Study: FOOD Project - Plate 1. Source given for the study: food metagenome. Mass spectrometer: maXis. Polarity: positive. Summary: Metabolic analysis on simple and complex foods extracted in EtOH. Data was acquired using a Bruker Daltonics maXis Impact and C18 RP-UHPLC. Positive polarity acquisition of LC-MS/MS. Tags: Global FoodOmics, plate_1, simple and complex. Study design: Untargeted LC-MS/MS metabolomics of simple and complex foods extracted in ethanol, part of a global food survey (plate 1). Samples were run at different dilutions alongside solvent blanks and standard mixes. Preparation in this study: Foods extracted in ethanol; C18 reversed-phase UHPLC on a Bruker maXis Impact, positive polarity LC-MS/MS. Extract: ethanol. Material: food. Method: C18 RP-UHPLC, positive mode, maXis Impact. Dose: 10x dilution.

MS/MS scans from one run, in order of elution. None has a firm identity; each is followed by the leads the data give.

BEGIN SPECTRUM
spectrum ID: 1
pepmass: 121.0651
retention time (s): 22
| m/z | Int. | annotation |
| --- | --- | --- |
| 77.039 | 54 | C6H5+ loss of C2H4O |
| 78.047 | 6 |  |
| 91.055 | 35 | C7H7+ loss of CH2O |
| 92.058 | 5 |  |
| 93.070 | 6 | C7H9+ loss of CO |
| 94.042 | 19 | C6H6O+• |
| 95.049 | 57 | C6H7O+ loss of C2H2 |
| 96.051 | 6 |  |
| 102.046 | 9 |  |
| 103.054 | 40 | C8H7+ loss of H2O |
| 104.060 | 5 |  |
| 105.045 | 100 |  |
| 106.048 | 9 |  |
| 119.049 | 6 |  |
| 121.065 | 12 | C8H9O+ precursor |
END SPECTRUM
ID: Composition C8H9O+; not identified further. (p = 1.00)

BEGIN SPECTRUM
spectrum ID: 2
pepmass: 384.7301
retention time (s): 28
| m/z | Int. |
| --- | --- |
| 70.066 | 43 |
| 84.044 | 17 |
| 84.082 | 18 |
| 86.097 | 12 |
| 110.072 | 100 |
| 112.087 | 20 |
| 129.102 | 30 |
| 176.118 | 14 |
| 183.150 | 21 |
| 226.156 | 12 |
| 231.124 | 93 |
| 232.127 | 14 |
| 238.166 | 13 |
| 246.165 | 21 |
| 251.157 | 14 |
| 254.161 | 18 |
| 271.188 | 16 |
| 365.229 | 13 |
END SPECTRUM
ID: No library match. No confident formula. Small ions: 86.097 C5H12N+, 84.082 C5H10N+, 84.044 C4H6NO+, 70.066 C4H8N+. Commonly read as 84.082 (lysine or pipecolate immonium), 84.044 (glutamate or glutamine fragment), 70.066 (proline immonium), though other structures fit.

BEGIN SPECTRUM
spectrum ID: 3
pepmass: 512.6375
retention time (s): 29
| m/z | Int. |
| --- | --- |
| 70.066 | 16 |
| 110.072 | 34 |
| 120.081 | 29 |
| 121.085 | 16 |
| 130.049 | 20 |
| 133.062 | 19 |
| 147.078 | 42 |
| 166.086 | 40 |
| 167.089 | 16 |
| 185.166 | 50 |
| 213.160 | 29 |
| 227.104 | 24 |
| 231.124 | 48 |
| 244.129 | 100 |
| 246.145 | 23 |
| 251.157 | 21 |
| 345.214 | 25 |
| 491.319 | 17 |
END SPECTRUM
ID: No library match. No confident formula. Small ions: 121.085 C5H13O3+, 120.081 C8H10N+, 70.066 C4H8N+. Commonly read as 120.081 (phenylalanine immonium), 70.066 (proline immonium), though other structures fit.

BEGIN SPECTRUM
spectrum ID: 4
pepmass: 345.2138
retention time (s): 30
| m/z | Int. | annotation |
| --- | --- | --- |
| 72.082 | 38 | C4H10N+ |
| 86.097 | 100 | C5H12N+ |
| 87.056 | 6 | C3H7N2O+ |
| 87.101 | 5 |  |
| 116.035 | 6 | C4H6NO3+ |
| 120.081 | 7 | C8H10N+ |
| 133.061 | 94 | C4H9N2O3+ |
| 166.086 | 4 | C9H12NO2+ |
| 185.165 | 83 | C10H21N2O+ |
| 186.169 | 9 |  |
| 213.161 | 12 | C11H21N2O2+ |
| 229.119 | 20 | C10H17N2O4+ |
| 246.146 | 29 | C10H20N3O4+ loss of C5H9NO |
END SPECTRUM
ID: Ion C15H29N4O5+, likely [M+H]+ of C15H28N4O5; structure open. Class: Polypeptides. (p = 0.99).
Possible structures for C15H28N4O5 [M+H]+ (probability): Val-Leu-Asn, CC(C)CC(NC(=O)C(N)C(C)C)C(=O)NC(CC(N)=O)C(=O)O (0.21); Val-Ile-Asn, CCC(C)C(NC(=O)C(N)C(C)C)C(=O)NC(CC(N)=O)C(=O)O (0.08); not listed (0.71)

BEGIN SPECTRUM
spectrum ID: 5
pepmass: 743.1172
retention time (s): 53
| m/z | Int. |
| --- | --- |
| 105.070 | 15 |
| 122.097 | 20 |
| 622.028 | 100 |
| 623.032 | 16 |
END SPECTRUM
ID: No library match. No confident formula. Small ions: 122.097 C8H12N+, 105.070 C8H9+.

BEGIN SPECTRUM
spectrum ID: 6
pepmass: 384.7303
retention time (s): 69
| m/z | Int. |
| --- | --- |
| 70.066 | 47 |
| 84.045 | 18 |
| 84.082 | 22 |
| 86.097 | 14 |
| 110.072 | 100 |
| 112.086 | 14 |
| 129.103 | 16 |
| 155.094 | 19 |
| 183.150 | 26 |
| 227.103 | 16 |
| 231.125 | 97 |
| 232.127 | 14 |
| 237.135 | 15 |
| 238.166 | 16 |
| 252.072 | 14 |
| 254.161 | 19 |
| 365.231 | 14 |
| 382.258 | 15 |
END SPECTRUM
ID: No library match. No confident formula. Small ions: 129.103 C6H13N2O+, 112.086 C5H10N3+, 86.097 C5H12N+, 84.045 C4H6NO+. Commonly read as 84.045 (glutamate or glutamine fragment), though other structures fit.

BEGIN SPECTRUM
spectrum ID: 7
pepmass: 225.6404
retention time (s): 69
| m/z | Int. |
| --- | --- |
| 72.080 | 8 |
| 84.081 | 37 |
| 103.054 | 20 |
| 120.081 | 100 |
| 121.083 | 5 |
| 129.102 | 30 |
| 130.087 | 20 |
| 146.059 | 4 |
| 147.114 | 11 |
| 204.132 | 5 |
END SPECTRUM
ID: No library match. No confident formula.

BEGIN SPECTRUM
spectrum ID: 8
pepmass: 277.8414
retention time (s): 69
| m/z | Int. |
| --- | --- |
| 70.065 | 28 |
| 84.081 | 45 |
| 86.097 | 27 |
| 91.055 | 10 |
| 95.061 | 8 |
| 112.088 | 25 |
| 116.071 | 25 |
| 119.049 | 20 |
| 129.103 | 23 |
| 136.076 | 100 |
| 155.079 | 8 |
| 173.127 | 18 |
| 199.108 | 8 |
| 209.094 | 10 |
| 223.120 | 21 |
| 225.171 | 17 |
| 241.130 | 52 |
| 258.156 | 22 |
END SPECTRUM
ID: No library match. No confident formula. Small ions: 70.065 C4H8N+. Commonly read as 70.065 (proline immonium), though other structures fit.

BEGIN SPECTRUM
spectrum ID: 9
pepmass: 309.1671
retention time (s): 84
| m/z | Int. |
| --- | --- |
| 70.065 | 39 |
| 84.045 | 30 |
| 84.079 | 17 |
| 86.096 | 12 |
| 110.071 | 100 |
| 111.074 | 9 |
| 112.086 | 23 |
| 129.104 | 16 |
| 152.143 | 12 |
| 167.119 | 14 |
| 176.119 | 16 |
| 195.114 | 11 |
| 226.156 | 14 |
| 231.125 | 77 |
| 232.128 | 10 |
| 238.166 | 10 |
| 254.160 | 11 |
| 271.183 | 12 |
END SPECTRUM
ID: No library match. No confident formula. Mass differences fit C6H12O6 to 129.104. Small ions: 152.143 C10H18N+, 86.096 C5H12N+, 84.045 C4H6NO+, 70.065 C4H8N+. Commonly read as 84.045 (glutamate or glutamine fragment), 70.065 (proline immonium), though other structures fit.

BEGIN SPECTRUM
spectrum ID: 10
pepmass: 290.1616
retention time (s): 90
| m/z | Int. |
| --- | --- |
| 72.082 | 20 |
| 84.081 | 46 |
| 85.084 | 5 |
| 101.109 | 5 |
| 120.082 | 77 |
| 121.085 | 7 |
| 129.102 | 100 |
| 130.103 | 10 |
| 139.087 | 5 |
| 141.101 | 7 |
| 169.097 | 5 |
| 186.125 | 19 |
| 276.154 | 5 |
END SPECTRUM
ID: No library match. No confident formula. Small ions: 84.081 C5H10N+, 72.082 C4H10N+. Commonly read as 84.081 (lysine or pipecolate immonium), though other structures fit.

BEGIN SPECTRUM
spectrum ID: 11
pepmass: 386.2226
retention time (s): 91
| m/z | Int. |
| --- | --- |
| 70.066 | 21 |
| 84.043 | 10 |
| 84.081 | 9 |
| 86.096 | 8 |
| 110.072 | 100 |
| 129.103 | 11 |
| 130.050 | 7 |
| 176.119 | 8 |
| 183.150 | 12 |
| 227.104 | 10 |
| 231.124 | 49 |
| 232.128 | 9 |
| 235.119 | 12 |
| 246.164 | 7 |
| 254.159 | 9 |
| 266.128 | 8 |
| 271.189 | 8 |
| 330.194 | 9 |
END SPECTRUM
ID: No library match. No confident formula. Small ions: 130.050 C5H8NO3+, 129.103 C6H13N2O+, 86.096 C5H12N+, 84.081 C5H10N+, 70.066 C4H8N+. Commonly read as 70.066 (proline immonium), though other structures fit.

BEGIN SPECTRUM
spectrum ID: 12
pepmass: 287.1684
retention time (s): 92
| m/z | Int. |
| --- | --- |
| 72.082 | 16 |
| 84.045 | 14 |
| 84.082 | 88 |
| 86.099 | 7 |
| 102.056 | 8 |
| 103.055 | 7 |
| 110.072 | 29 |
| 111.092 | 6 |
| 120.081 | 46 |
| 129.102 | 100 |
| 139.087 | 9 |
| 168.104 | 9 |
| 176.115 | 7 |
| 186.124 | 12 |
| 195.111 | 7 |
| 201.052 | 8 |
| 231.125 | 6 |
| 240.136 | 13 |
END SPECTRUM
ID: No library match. No confident formula. Small ions: 102.056 C4H8NO2+, 84.082 C5H10N+, 84.045 C4H6NO+, 72.082 C4H10N+. Commonly read as 84.082 (lysine or pipecolate immonium), though other structures fit.

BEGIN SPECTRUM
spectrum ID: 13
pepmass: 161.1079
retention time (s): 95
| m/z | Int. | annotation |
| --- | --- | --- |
| 91.054 | 6 | C7H7+ loss of C3H6N2 |
| 115.054 | 16 | C9H7+ loss of CH6N2 |
| 117.069 | 20 |  |
| 143.073 | 37 | C10H9N+• |
| 144.081 | 100 | C10H10N+ loss of NH3 |
| 145.085 | 11 |  |
| 155.060 | 13 |  |
END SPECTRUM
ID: Likely Tryptamine, NCCc1c[nH]c2ccccc12 (C10H12N2, [M+H]+). Class: Indoles and derivatives. (p = 0.83).
Possible structures for C10H12N2 [M+H]+ (probability): Tryptamine, NCCc1c[nH]c2ccccc12 (0.83); not listed (0.17)

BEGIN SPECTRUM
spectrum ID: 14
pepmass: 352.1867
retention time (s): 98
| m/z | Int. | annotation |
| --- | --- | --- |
| 86.097 | 15 | C5H12N+ |
| 110.072 | 12 | C5H8N3+ |
| 119.050 | 9 | C8H7O+ |
| 136.076 | 100 | C8H10NO+ |
| 137.079 | 8 |  |
| 249.160 | 5 | C14H21N2O2+ |
END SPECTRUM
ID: [M+H]+ of C17H25N3O5; a weak lead is Tyr-Leu-Gly, CC(C)CC(NC(=O)C(N)Cc1ccc(O)cc1)C(=O)NCC(=O)O or something close to it. (p = 0.52).
Possible structures for C17H25N3O5 [M+H]+ (probability): Tyr-Leu-Gly, CC(C)CC(NC(=O)C(N)Cc1ccc(O)cc1)C(=O)NCC(=O)O (0.40); Tyr-Ile-Gly, CCC(C)C(NC(=O)C(N)Cc1ccc(O)cc1)C(=O)NCC(=O)O (0.11); not listed (0.49)

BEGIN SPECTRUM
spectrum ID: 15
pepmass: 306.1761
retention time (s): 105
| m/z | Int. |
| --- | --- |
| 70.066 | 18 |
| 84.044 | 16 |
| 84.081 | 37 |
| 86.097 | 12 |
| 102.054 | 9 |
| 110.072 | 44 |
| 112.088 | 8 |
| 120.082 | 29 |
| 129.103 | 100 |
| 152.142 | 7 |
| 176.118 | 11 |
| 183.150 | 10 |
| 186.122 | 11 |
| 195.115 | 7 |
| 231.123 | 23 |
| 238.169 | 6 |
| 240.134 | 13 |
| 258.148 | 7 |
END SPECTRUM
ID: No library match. No confident formula. Small ions: 102.054 C4H8NO2+, 86.097 C5H12N+, 84.081 C5H10N+, 84.044 C4H6NO+, 70.066 C4H8N+. Commonly read as 84.081 (lysine or pipecolate immonium), 84.044 (glutamate or glutamine fragment), 70.066 (proline immonium), though other structures fit.

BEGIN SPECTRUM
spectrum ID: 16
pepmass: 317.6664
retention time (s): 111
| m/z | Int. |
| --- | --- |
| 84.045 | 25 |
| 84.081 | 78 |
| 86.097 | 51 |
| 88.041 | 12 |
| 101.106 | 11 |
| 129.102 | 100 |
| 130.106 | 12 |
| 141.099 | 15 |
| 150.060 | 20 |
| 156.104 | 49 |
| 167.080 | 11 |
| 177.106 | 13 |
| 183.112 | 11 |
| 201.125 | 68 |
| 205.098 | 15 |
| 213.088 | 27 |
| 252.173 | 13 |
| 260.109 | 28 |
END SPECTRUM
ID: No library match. No confident formula. Small ions: 86.097 C5H12N+, 84.081 C5H10N+, 84.045 C4H6NO+. Commonly read as 86.097 (leucine or isoleucine immonium), 84.081 (lysine or pipecolate immonium), 84.045 (glutamate or glutamine fragment), though other structures fit.

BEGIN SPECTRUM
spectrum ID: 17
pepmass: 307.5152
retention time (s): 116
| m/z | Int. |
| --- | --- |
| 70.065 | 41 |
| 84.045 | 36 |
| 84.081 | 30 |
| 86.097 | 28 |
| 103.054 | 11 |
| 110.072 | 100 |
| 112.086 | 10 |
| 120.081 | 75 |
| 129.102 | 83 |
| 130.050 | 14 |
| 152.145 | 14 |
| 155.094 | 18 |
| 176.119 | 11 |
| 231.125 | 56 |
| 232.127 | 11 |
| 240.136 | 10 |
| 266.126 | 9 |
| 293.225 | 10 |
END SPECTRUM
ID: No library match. No confident formula. Small ions: 103.054 C8H7+, 86.097 C5H12N+, 84.081 C5H10N+, 84.045 C4H6NO+, 70.065 C4H8N+. Commonly read as 86.097 (leucine or isoleucine immonium), 84.081 (lysine or pipecolate immonium), 84.045 (glutamate or glutamine fragment), though other structures fit.

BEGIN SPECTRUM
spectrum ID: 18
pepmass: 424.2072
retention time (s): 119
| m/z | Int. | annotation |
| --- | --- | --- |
| 86.096 | 8 | C5H12N+ |
| 110.072 | 5 | C5H8N3+ |
| 119.050 | 5 | C8H7O+ |
| 129.105 | 5 |  |
| 136.076 | 100 | C8H10NO+ |
| 137.078 | 10 |  |
| 148.062 | 9 |  |
| 204.136 | 5 | C8H18N3O3+ |
| 249.161 | 29 | C14H21N2O2+ |
| 261.145 | 9 | C11H21N2O5+ |
END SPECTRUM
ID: [M+H]+ of C20H29N3O7; a weak lead is Tyr-Ile-Glu, CCC(C)C(NC(=O)C(N)Cc1ccc(O)cc1)C(=O)NC(CCC(=O)O)C(=O)O or something close to it. (p = 0.53).
Possible structures for C20H29N3O7 [M+H]+ (probability): Tyr-Leu-Glu, CC(C)CC(NC(=O)C(N)Cc1ccc(O)cc1)C(=O)NC(CCC(=O)O)C(=O)O (0.30); Tyr-Ile-Glu, CCC(C)C(NC(=O)C(N)Cc1ccc(O)cc1)C(=O)NC(CCC(=O)O)C(=O)O (0.05); not listed (0.65)

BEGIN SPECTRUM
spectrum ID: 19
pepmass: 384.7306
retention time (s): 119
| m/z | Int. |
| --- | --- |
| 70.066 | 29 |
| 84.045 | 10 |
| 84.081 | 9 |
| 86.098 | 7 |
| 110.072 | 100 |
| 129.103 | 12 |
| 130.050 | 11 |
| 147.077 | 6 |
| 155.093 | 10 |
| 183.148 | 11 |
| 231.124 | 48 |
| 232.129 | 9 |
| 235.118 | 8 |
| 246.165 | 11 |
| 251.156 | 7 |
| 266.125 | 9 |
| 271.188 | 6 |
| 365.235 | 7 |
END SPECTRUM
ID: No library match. No confident formula. Small ions: 130.050 C5H8NO3+, 86.098 C5H12N+, 84.081 C5H10N+, 84.045 C4H6NO+, 70.066 C4H8N+. Commonly read as 70.066 (proline immonium), though other structures fit.

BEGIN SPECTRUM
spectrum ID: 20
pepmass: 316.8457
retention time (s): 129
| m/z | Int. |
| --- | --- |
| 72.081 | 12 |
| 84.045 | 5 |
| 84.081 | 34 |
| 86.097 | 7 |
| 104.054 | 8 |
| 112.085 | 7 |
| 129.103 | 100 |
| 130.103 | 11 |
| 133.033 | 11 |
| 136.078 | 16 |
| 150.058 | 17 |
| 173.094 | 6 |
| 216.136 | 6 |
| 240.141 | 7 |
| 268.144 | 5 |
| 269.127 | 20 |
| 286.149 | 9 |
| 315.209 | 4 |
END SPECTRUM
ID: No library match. No confident formula. Small ions: 86.097 C5H12N+, 84.081 C5H10N+, 72.081 C4H10N+. Commonly read as 84.081 (lysine or pipecolate immonium), though other structures fit.

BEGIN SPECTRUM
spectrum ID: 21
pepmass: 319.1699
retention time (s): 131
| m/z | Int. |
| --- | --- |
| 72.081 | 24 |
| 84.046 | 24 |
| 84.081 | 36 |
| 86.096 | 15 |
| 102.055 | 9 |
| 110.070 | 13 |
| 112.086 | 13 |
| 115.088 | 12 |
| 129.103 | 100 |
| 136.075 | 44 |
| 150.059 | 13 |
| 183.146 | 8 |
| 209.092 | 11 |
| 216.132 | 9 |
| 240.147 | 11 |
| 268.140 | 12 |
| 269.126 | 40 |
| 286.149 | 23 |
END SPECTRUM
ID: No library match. No confident formula. Small ions: 129.103 C6H13N2O+, 115.088 C5H11N2O+, 102.055 C4H8NO2+, 86.096 C5H12N+, 84.081 C5H10N+, 72.081 C4H10N+. Commonly read as 86.096 (leucine or isoleucine immonium), 84.081 (lysine or pipecolate immonium), though other structures fit.

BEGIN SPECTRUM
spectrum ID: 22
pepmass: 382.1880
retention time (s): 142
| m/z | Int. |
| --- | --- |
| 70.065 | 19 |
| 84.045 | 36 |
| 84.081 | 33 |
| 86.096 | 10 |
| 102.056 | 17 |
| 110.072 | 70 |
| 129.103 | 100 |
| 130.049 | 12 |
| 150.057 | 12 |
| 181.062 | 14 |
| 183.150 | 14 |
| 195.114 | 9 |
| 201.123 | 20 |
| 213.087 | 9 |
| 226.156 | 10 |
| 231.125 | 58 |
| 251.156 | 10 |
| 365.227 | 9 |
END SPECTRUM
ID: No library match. Formula candidates: C20H24N5O3+ 0.35. Small ions: 129.103 C6H13N2O+, 102.056 C4H8NO2+, 86.096 C5H12N+, 84.081 C5H10N+, 84.045 C4H6NO+, 70.065 C4H8N+. Commonly read as 84.081 (lysine or pipecolate immonium), 84.045 (glutamate or glutamine fragment), 70.065 (proline immonium), though other structures fit.

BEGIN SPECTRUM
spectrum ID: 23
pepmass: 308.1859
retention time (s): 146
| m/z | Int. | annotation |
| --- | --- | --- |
| 70.066 | 12 | C4H8N+ |
| 84.044 | 10 | C4H6NO+ |
| 84.081 | 15 | C5H10N+ |
| 110.071 | 30 |  |
| 114.105 | 9 |  |
| 115.087 | 9 |  |
| 117.035 | 10 | C8H5O+ |
| 129.102 | 18 |  |
| 145.029 | 35 | C9H5O2+ |
| 149.059 | 7 | C9H9O2+ |
| 177.055 | 100 | C10H9O3+ |
| 178.061 | 8 |  |
| 183.151 | 10 |  |
| 231.126 | 29 | C14H17NO2+• |
| 232.125 | 6 |  |
| 237.140 | 7 |  |
| 238.166 | 9 |  |
| 254.161 | 8 |  |
END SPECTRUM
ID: Ion formula probably C17H26NO4+. Class: Cinnamic acids and derivatives. (p = 0.56)

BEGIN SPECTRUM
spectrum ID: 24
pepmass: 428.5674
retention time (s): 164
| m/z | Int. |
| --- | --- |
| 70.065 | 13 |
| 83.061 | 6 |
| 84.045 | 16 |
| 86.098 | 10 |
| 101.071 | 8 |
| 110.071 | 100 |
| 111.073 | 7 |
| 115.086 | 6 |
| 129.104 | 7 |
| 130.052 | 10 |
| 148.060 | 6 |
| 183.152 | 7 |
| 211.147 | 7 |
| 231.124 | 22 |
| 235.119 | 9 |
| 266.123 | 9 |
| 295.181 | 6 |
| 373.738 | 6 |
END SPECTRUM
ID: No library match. No confident formula. Small ions: 115.086 C5H11N2O+, 101.071 C4H9N2O+, 86.098 C5H12N+, 84.045 C4H6NO+, 83.061 C4H7N2+, 70.065 C4H8N+. Commonly read as 84.045 (glutamate or glutamine fragment), though other structures fit.

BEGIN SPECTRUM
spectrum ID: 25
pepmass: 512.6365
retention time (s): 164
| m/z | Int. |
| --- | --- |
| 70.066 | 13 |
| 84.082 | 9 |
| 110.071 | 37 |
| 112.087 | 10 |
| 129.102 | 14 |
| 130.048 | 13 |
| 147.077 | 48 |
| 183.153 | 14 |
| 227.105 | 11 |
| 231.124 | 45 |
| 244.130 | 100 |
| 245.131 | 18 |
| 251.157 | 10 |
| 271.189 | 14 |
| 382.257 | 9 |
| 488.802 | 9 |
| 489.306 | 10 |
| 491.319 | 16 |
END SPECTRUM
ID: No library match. No confident formula. Small ions: 84.082 C5H10N+, 70.066 C4H8N+.
